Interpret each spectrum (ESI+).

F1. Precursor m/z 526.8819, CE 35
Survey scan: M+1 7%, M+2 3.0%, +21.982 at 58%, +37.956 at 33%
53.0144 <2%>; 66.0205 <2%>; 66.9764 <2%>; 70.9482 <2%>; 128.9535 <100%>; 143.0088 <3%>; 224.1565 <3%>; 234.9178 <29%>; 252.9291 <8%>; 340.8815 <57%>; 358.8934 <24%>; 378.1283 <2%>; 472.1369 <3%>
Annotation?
Reads as inorganic or metal-containing ion. Observed at 1108 s.

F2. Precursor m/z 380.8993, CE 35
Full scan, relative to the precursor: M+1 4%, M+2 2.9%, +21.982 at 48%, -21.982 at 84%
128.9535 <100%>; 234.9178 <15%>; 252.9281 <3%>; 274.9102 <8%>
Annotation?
Reads as inorganic or metal-containing ion. Observed at 1105 s.

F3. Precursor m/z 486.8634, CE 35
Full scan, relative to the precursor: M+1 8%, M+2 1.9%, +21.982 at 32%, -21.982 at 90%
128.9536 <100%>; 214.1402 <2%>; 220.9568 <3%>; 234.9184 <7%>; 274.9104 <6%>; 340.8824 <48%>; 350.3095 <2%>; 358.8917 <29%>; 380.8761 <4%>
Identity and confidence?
Reads as inorganic or metal-containing ion. Observed at 1102 s.

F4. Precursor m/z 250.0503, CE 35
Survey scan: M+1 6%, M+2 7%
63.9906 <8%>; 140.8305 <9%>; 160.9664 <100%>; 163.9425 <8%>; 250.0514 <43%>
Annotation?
Reads as inorganic or metal-containing ion. Observed at 1112 s.

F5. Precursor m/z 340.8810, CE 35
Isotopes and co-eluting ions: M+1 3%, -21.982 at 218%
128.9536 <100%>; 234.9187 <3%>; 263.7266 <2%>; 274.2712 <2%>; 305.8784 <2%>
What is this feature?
Reads as inorganic or metal-containing ion. Observed at 1109 s.

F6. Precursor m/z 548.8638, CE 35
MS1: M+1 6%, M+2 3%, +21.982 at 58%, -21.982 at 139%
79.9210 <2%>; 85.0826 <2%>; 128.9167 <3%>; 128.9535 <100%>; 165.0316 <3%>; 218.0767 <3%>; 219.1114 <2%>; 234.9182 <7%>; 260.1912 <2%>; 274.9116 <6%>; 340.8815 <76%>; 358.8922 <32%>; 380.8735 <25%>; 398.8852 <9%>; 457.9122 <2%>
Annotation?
Reads as inorganic or metal-containing ion. Observed at 1095 s.

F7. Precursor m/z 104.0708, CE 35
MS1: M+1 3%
57.0342 <12%> = C3H5O+ (loss of CH5NO); 58.0660 <17%> = C3H8N+ (loss of CH2O2); 62.9825 <26%>; 86.0606 <97%> = C4H8NO+ (loss of H2O); 104.0708 <100%> = precursor
What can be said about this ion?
[M+H]+ of C4H9NO2; best candidate, uncertain: 3-aminoisobutanoic acid, CC(CN)C(=O)O. Observed at 1098 s.
Chance of each structure for C4H9NO2 [M+H]+: 3-aminoisobutanoic acid, CC(CN)C(=O)O 62%; other 38%

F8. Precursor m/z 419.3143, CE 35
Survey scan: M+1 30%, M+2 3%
57.0706 <14%> = C4H9+; 59.0498 <5%> = C3H7O+; 61.0478 <5%>; 61.0639 <5%> = C3H9O+; 71.0861 <57%> = C5H11+; 85.1018 <42%> = C6H13+; 128.9537 <8%>; 144.9273 <46%>; 149.0234 <100%> = C8H5O3+
Which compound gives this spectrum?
Ion C26H43O4+, likely [M+H]+ of C26H42O4; structure open. Likely class: Benzene and substituted derivatives. Observed at 1105 s.
Chance of each structure for C26H42O4 [M+H]+: Diisononyl phthalate, CC(C)CCCCCCOC(=O)c1ccccc1C(=O)OCCCCCCC(C)C 30%; Bis(3,5,5-trimethylhexyl) phthalate, CC(CCOC(=O)c1ccccc1C(=O)OCCC(C)CC(C)(C)C)CC(C)(C)C 5%; bis(2,4-dimethylheptyl) benzene-1,2-dicarboxylate, CCCC(C)CC(C)COC(=O)c1ccccc1C(=O)OCC(C)CC(C)CCC 3%; other 62%

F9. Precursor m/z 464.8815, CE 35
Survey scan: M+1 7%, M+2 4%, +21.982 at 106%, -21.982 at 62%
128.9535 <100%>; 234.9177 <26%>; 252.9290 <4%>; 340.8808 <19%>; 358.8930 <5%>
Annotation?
Reads as inorganic or metal-containing ion. Observed at 1098 s.

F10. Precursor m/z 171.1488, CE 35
72.0451 <24%> = C3H6NO+ (loss of C6H13N); 83.0858 <7%> = C6H11+ (loss of C3H8N2O); 89.0714 <41%> = C3H9N2O+ (loss of C6H10); 108.0811 <3%>; 114.0914 <4%> = C6H12NO+ (loss of C3H7N); 125.1075 <100%> = C7H13N2+ (loss of C2H6O); 126.0914 <5%> = C7H12NO+ (loss of C2H7N); 128.9532 <6%>; 130.9578 <15%>; 148.8664 <3%>; 153.1028 <4%>; 154.0858 <9%>; 171.1492 <79%> = precursor
Identity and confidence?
Ion C9H19N2O+, likely [M+H]+ of C9H18N2O; structure open. The spectrum may be mixed. Observed at 1101 s.

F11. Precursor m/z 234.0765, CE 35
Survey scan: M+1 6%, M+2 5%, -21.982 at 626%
112.0735 <16%> = C4H11NNaO+; 144.9930 <100%> = C3H6NaO3S+ (loss of C4H11NO); 155.0706 <2%>; 163.0040 <4%>; 173.0815 <5%>; 217.1069 <4%>; 234.0764 <35%> = precursor
Identity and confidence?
[M+Na]+ of C7H17NO4S; best candidate, uncertain: C[N+](C)(CCO)CCCS(=O)(=O)[O-]. Likely class: Organic sulfonic acids and derivatives. Observed at 1095 s.
Chance of each structure for C7H17NO4S [M+Na]+: C[N+](C)(CCO)CCCS(=O)(=O)[O-] 59%; other 41%

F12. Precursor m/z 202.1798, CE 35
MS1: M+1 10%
51.7127 <2%>; 54.2166 <2%>; 62.0606 <8%> = C2H8NO+; 66.4338 <2%>; 91.2848 <4%>; 102.0917 <33%> = C5H12NO+; 140.6327 <3%>; 143.3005 <3%>; 146.3314 <2%>; 184.4597 <3%>; 184.6140 <3%>; 202.1799 <100%> = precursor
What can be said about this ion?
Likely 4-Hydroxy-1-(2-hydroxyethyl)-2,2,6,6-tetramethylpiperidine, CC1(C)CC(O)CC(C)(C)N1CCO or a close isomer (C11H23NO2, [M+H]+). Observed at 1095 s.
Chance of each structure for C11H23NO2 [M+H]+: 4-Hydroxy-1-(2-hydroxyethyl)-2,2,6,6-tetramethylpiperidine, CC1(C)CC(O)CC(C)(C)N1CCO 35%; other 65%

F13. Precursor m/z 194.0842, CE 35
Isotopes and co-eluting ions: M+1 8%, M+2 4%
58.0657 <2%> = C3H8N+; 71.0735 <6%>; 72.0814 <47%> = C4H10N+; 87.0445 <4%> = C4H7O2+; 123.0110 <33%> = C3H7O3S+ (loss of C4H9N); 135.0441 <15%>; 141.0217 <4%>; 147.0803 <9%>; 194.0845 <100%> = precursor
Which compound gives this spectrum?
Tentative composition C7H16NO3S+. Observed at 1112 s.

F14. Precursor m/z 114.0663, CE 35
56.0501 <9%> = C3H6N+ (loss of CH2N2O); 79.0549 <11%>; 86.0719 <13%> = C3H8N3+ (loss of CO); 111.8640 <11%>; 114.0664 <100%> = precursor
What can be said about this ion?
Ion C4H8N3O+, likely [M+H]+ of C4H7N3O; structure open. The spectrum may be mixed. Observed at 1101 s.
Chance of each structure for C4H7N3O [M+H]+: Creatinine, CN1CC(=O)NC1=N 27%; 5-methyl-2,6-dihydro-1H-1,2,4-triazin-3-one, CC1=NC(=O)NNC1 5%; 3-methyl-4,5-dihydrotriazole-4-carbaldehyde, CN1N=NCC1C=O 3%; other 65%

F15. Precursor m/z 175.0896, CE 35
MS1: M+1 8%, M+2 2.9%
59.9921 <5%>; 86.0065 <7%> = C3H4NS+ (loss of C4H11NO); 88.0220 <73%> = C3H6NS+ (loss of C4H9NO); 116.0705 <5%>; 130.0322 <100%> = C5H8NOS+ (loss of C2H7N)
What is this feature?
[M+H]+ of C7H14N2OS; best candidate, uncertain: N,N-dimethylmorpholine-4-carbothioamide, CN(C)C(=S)N1CCOCC1. Observed at 1112 s.
Chance of each structure for C7H14N2OS [M+H]+: N,N-dimethylmorpholine-4-carbothioamide, CN(C)C(=S)N1CCOCC1 59%; other 41%

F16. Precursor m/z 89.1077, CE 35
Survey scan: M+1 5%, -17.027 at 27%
72.0814 <100%> = C4H10N+ (loss of NH3)
What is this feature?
Likely Putrescine, NCCCCN (C4H12N2, [M+H]+). Likely class: Organonitrogen compounds. Observed at 1108 s.
Chance of each structure for C4H12N2 [M+H]+: Putrescine, NCCCCN 90%; other 10%

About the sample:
Sample origin: Mus musculus
MS platform: Thermo Q Exactive Orbitrap
Time: embryonic day 12
Health: normal pregnancy (euglycemic)
Treatment: 13C-glucose infusion of dam for 3 hours
Material: fetal brain
Genotype: wild type dam
Run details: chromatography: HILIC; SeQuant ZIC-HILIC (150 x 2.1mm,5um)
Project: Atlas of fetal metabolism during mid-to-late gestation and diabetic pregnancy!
